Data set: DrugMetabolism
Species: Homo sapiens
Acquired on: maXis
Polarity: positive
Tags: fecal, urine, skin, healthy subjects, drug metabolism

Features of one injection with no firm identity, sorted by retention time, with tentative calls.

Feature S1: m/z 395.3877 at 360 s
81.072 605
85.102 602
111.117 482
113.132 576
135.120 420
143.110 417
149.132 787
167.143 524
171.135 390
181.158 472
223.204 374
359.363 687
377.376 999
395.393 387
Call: Best ion formula, uncertain: C26H51O2+.

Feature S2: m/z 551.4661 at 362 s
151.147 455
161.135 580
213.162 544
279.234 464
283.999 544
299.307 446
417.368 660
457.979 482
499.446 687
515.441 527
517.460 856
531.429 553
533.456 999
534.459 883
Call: Best ion formula, uncertain: C34H63O5+.

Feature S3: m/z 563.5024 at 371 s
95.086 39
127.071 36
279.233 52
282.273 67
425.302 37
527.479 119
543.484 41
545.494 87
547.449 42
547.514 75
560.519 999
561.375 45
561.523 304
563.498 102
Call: Best ion formula, uncertain: C36H67O4+. Some main peaks are unassigned, so the spectrum may be mixed.

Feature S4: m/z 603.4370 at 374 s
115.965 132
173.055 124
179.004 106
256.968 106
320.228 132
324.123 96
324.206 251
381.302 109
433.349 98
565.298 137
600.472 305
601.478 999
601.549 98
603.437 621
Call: Low-mass fragments fit 173.055 C6H9N2O4+.
